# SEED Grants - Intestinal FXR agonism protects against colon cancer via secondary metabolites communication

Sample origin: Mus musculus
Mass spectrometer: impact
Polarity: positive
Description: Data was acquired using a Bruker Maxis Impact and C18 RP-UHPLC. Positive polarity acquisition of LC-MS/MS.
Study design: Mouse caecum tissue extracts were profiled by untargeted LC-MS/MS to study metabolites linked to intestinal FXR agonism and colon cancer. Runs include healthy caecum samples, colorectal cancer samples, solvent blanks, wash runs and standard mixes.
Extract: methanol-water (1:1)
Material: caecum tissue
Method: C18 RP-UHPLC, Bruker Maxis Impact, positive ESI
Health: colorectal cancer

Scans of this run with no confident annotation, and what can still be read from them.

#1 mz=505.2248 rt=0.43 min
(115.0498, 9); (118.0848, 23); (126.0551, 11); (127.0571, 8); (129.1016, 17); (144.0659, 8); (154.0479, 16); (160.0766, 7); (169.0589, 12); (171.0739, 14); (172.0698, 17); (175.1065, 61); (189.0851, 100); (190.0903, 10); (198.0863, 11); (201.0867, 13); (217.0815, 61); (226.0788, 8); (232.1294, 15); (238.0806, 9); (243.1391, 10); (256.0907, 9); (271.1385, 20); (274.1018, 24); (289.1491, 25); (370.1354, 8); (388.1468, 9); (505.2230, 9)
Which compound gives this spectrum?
Likely formula C19H32N6O10 ([M+H]+, ion C19H33N6O10+). Class: Polypeptides.
Candidates for C19H32N6O10 [M+H]+, with the chance of each: CC(C)C(NC(=O)CNC(=O)CNC(=O)CNC(=O)C(CCC(=O)O)NC(=O)C(N)CO)C(=O)O (in silico): 0.19; not listed: 0.81

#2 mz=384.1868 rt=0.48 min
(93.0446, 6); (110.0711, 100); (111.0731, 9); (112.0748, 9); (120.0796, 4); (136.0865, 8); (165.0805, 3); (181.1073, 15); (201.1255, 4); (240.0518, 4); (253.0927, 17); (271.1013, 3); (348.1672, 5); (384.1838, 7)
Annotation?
Precursor loses C8H13NO5 to 181.1073. Likely formula C16H25N5O6 ([M+H]+, ion C16H26N5O6+).
Candidates for C16H25N5O6 [M+H]+, with the chance of each: CC(C)CC(NC(=O)C(CC(=O)O)NC(=O)C(N)Cc1cnc[nH]1)C(=O)O: 0.07; CCC(C)C(NC(=O)C(CC(=O)O)NC(=O)C(N)Cc1cnc[nH]1)C(=O)O: 0.06; not listed: 0.87

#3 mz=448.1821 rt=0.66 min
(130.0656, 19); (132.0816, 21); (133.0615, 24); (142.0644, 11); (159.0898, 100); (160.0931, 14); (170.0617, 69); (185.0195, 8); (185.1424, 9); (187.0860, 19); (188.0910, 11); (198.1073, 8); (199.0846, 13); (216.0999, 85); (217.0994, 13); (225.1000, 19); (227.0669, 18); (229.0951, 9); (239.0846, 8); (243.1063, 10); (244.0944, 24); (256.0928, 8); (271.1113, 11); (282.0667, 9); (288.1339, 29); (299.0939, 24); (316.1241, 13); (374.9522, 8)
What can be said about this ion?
Tentative composition C20H26N5O7+.
Candidates for C20H25N5O7 [M+H]+, with the chance of each: NC(=O)CC(NC(=O)C(CCC(=O)O)NC(=O)C(N)Cc1c[nH]c2ccccc12)C(=O)O: 0.20; NC(=O)CCC(NC(=O)C(CC(=O)O)NC(=O)C(N)Cc1c[nH]c2ccccc12)C(=O)O: 0.04; NC(=O)CC(NC(=O)C(N)Cc1c[nH]c2ccccc12)C(=O)NC(CCC(=O)O)C(=O)O: 0.04; NC(=O)CC(NC(=O)C(Cc1c[nH]c2ccccc12)NC(=O)C(N)CCC(=O)O)C(=O)O: 0.03; not listed: 0.69

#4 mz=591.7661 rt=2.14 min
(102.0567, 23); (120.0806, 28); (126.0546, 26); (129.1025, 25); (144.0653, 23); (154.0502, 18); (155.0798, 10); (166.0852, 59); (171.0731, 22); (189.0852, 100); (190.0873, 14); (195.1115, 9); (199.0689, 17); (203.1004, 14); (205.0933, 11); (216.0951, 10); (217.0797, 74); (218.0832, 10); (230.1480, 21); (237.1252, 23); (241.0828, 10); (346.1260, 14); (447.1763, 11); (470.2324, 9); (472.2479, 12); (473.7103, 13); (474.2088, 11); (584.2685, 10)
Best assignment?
By mass alone: 154.0502 C7H8NO3+, 144.0653 C6H10NO3+, 129.1025 C6H13N2O+, 126.0546 C6H8NO2+, 120.0806 C8H10N+. Formula: undetermined. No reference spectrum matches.

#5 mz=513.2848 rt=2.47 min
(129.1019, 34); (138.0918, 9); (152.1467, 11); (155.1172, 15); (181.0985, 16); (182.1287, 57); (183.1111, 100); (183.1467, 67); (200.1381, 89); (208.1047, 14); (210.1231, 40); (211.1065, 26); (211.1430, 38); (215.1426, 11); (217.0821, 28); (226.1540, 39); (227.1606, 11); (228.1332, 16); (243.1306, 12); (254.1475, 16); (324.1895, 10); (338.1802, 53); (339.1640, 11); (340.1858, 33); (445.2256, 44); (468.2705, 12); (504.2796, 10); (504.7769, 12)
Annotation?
By mass alone: 138.0918 C8H12NO+, 129.1019 C6H13N2O+. Formula: undetermined. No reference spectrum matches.

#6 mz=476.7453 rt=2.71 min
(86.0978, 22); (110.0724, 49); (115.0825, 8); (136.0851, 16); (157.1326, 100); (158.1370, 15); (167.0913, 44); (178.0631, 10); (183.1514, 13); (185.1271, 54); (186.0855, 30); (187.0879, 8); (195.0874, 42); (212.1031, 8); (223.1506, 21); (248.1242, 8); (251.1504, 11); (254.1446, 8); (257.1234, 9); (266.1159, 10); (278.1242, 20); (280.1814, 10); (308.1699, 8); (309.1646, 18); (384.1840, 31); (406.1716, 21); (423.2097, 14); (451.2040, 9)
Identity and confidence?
Formula: undetermined. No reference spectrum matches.

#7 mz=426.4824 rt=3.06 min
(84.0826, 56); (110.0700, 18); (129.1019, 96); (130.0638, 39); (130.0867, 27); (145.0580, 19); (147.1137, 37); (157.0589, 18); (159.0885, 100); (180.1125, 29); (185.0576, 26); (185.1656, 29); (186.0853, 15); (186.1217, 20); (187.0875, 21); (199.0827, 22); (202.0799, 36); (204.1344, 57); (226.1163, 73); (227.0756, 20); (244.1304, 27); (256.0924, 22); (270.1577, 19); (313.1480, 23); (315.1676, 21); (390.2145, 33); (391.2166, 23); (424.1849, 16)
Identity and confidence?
By mass alone: 130.0867 C6H12NO2+, 130.0638 C9H8N+, 129.1019 C6H13N2O+. Formula: undetermined. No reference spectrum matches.

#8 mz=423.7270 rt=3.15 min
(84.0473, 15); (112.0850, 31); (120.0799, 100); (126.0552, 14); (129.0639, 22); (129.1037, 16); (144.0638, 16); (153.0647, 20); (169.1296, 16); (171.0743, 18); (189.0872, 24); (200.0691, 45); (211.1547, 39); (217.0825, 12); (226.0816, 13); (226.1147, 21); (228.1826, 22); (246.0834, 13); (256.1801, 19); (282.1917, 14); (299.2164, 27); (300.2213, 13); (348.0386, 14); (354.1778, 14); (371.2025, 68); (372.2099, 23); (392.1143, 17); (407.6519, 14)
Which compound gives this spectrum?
By mass alone: 126.0552 C6H8NO2+, 120.0799 C8H10N+. Formula: undetermined. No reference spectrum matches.

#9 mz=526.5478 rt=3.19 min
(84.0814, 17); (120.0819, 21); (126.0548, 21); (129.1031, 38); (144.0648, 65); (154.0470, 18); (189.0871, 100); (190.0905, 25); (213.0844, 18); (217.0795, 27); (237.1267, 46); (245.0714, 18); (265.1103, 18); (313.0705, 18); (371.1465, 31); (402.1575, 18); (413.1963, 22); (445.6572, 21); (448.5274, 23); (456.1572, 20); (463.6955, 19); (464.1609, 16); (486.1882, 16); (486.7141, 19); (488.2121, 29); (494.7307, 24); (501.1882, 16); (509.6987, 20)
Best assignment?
By mass alone: 144.0648 C6H10NO3+, 126.0548 C6H8NO2+, 84.0814 C5H10N+. Formula: undetermined. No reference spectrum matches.

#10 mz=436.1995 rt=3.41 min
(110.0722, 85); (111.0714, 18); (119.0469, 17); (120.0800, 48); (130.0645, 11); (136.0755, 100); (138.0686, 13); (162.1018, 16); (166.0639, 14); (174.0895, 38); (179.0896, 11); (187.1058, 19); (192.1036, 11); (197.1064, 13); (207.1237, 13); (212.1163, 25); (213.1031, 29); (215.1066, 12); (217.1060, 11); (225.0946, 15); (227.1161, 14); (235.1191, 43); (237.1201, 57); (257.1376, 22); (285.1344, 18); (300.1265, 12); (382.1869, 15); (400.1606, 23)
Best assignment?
By mass alone: 162.1018 C9H12N3+, 136.0755 C8H10NO+, 130.0645 C9H8N+, 120.0800 C8H10N+. Formula: undetermined. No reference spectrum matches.

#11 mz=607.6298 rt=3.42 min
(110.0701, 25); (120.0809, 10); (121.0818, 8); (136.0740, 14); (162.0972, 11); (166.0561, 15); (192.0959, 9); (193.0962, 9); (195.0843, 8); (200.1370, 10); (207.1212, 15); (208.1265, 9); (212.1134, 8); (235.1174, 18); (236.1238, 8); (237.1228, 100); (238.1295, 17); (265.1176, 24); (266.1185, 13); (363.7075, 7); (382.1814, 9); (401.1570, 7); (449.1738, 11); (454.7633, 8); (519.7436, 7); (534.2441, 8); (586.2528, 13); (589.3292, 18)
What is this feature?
By mass alone: 120.0809 C8H10N+, 110.0701 C5H8N3+. Formula: undetermined. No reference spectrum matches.

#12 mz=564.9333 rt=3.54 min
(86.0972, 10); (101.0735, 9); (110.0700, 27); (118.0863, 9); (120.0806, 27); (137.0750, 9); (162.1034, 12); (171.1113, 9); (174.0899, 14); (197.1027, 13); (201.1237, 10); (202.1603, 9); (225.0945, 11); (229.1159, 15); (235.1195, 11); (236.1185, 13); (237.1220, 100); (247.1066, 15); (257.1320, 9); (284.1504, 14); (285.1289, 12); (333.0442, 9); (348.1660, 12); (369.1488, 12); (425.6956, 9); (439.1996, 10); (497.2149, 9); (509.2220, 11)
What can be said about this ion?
By mass alone: 120.0806 C8H10N+, 118.0863 C5H12NO2+. Formula: undetermined. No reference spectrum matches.

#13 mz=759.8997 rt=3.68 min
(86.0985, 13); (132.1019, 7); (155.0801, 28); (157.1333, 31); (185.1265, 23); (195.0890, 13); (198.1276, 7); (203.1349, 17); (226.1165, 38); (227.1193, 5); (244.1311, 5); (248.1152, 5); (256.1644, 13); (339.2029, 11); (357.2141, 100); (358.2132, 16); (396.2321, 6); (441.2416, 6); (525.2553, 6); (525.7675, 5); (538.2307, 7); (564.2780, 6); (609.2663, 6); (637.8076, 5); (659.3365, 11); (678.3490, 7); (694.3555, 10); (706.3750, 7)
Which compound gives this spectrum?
By mass alone: 157.1333 C8H17N2O+, 132.1019 C6H14NO2+. Formula: undetermined. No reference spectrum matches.

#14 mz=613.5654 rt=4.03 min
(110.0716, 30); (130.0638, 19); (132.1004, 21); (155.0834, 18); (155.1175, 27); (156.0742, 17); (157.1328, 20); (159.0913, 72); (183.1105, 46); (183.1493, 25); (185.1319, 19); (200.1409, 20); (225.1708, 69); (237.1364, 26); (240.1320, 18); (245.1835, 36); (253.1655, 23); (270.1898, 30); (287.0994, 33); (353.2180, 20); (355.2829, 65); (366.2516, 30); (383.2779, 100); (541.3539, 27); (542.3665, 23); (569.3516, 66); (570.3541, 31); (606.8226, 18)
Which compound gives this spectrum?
By mass alone: 159.0913 C10H11N2+, 155.1175 C8H15N2O+. Formula: undetermined. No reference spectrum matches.

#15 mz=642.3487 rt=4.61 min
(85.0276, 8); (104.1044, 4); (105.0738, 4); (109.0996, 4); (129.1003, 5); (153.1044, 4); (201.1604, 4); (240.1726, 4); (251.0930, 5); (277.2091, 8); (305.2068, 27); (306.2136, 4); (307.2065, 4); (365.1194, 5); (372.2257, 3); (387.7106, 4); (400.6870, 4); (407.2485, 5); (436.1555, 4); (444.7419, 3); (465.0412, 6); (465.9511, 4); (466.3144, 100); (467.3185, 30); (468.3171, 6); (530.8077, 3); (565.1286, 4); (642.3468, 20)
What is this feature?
Precursor loses C6H8O6 to 466.3144. By mass alone: 85.0276 C4H5O2+. Formula: undetermined. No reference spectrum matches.

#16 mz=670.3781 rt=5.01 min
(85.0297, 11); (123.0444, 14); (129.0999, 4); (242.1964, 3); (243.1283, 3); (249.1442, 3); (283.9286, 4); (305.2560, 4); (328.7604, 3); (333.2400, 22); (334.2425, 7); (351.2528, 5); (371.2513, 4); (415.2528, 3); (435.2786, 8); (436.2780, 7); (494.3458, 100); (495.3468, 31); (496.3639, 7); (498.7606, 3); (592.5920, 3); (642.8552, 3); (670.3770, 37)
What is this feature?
Precursor loses C6H8O6 to 494.3458. Likely formula C34H55NO12 ([M+H]+, ion C34H56NO12+).
Candidates for C34H55NO12 [M+H]+, with the chance of each: C[N+](C)(C)CC(CC(=O)[O-])OC(=O)CCCCCCCCCCCCCCc1cc(O)cc(OC2OC(C(=O)O)C(O)C(O)C2O)c1 (in silico): 0.22; not listed: 0.78

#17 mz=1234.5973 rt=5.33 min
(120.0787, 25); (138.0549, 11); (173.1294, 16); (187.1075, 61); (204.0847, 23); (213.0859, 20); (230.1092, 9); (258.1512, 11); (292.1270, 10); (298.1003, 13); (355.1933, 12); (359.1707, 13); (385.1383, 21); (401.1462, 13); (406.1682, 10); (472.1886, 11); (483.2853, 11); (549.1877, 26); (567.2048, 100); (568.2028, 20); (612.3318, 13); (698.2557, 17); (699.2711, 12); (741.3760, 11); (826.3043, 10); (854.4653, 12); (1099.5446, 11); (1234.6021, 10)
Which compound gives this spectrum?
By mass alone: 138.0549 C7H8NO2+. Formula: undetermined. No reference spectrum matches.

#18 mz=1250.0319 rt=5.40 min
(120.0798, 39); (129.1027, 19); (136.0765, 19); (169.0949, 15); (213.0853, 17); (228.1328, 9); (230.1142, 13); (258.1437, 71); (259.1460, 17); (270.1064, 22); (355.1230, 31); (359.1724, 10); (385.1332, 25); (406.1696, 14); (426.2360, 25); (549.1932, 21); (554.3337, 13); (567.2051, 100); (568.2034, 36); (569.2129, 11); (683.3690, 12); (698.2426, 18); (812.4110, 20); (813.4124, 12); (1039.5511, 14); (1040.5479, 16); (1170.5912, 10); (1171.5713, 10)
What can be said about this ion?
By mass alone: 129.1027 C6H13N2O+, 120.0798 C8H10N+. Formula: undetermined. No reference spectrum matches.

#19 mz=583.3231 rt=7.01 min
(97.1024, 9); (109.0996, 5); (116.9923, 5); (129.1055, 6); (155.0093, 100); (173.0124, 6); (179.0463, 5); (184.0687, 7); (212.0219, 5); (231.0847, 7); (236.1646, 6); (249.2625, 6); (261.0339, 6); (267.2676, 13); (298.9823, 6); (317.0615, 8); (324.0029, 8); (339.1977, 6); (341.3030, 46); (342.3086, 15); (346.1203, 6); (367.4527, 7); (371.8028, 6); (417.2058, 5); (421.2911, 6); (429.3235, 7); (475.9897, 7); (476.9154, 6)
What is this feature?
Tentative composition C27H52O11P+.
